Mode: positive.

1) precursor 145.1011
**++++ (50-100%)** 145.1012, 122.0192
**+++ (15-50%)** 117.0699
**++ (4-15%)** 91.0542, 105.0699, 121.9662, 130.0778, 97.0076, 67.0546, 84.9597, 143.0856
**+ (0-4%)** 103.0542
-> The ion is C11H13+. Elutes at 201 s.

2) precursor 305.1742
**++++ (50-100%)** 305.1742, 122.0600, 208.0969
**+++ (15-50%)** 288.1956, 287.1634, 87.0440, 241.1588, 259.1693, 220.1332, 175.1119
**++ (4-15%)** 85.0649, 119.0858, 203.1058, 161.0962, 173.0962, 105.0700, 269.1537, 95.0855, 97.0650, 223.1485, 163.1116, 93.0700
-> Tentative composition C18H25O4+. Elutes at 203 s.

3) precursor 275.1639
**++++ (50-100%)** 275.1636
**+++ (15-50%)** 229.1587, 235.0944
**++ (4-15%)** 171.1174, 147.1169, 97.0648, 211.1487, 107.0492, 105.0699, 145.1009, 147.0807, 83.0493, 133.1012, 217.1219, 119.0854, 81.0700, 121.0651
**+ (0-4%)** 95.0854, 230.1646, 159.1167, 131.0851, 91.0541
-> [M+H]+ of C17H22O3; a weak lead is CC12CCCC3(OC1=O)C2CC=C1CC(=O)CCC13C or something close to it. Elutes at 202 s.
Ranked candidates for C17H22O3 [M+H]+: CC12CCCC3(OC1=O)C2CC=C1CC(=O)CCC13C 19%; CC1(C(=O)O)CCCC2(C)C3=CC(=O)CCC3=CCC12 7%; CC12CCC(=O)C=C1CCC1C2=CCCC1(C)C(=O)O 6%; CC1C(=O)CCC2(C)C1=CCC1(C(=O)O)CCCC=C21 5%; other 63%
Peak assignments: 81.0700 C6H9+; 83.0493 C5H7O+; 91.0541 C7H7+; 95.0854 C7H11+; 97.0648 C6H9O+; 105.0699 C8H9+; 107.0492 C7H7O+; 119.0854 C9H11+; 121.0651 C8H9O+; 131.0851 C10H11+; 133.1012 C10H13+; 145.1009 C11H13+; 147.0807 C10H11O+; 147.1169 C11H15+; 159.1167 C12H15+; 171.1174 C13H15+; 211.1487 C16H19+ loss of CH2O2 + H2O; 217.1219 C14H17O2+ loss of C3H6O; 229.1587 C16H21O+ loss of CH2O2; 275.1636 C17H23O3+ precursor

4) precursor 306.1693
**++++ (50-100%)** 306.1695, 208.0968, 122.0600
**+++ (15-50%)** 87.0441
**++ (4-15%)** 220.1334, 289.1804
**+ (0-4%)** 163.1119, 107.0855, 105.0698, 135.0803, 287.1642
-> Tentative composition C17H24NO4+. Elutes at 205 s.
Peak assignments: 87.0441 C4H7O2+; 105.0698 C8H9+; 107.0855 C8H11+; 122.0600 C7H8NO+; 135.0803 C9H11O+; 163.1119 C11H15O+; 208.0968 C11H14NO3+ loss of C6H10O; 220.1334 C13H18NO2+ loss of C4H6O2; 306.1695 C17H24NO4+ precursor

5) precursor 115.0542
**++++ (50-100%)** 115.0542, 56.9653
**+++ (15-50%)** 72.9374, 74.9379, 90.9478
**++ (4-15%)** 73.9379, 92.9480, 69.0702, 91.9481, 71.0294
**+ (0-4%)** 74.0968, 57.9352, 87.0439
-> Tentative composition C9H7+. Another ion of the same compound would help confirm this. Much of the strong signal is not assigned to this ion. Elutes at 202 s.

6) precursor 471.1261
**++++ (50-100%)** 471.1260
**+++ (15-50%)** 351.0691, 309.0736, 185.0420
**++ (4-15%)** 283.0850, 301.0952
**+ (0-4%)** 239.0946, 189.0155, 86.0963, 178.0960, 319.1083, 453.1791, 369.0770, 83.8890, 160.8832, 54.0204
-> Neutral losses: C6H10O5 to 309.0736. Fragments with one fitting formula: 86.0963 C5H12N+. No formula scored well. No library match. Elutes at 200 s.

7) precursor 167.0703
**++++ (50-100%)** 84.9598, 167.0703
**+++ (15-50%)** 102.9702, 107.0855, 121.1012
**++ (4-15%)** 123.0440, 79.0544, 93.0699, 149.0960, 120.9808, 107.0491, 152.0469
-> The ion is C9H11O3+. Much of the strong signal is not assigned to this ion. Elutes at 203 s.

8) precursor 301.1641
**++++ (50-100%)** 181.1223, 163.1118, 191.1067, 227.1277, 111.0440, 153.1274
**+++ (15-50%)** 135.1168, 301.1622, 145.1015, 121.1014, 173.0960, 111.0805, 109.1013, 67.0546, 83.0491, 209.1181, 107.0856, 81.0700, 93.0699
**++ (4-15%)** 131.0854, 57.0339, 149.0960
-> Tentative composition C15H25O6+. Elutes at 202 s.
Peak assignments: 57.0339 C3H5O+; 67.0546 C5H7+; 81.0700 C6H9+; 83.0491 C5H7O+; 93.0699 C7H9+; 107.0856 C8H11+; 109.1013 C8H13+; 111.0440 C6H7O2+; 111.0805 C7H11O+; 121.1014 C9H13+; 131.0854 C10H11+; 135.1168 C10H15+; 145.1015 C11H13+; 149.0960 C10H13O+; 153.1274 C10H17O+; 163.1118 C11H15O+; 173.0960 C12H13O+; 181.1223 C11H17O2+; 191.1067 C12H15O2+; 209.1181 C12H17O3+ loss of C3H8O3; 227.1277 C12H19O4+ loss of C3H6O2; 301.1622 C15H25O6+ precursor

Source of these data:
Source given for the study: C57BL/6N
Instrument: Q Exactive
Latitude and longitude as deposited: 42.06 N, 87.67 W
Time: surgery
Material: rodent bedding
Method: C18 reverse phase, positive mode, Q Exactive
Extract: methanol-water (1:1)
Data set: ONR Primary - Stool
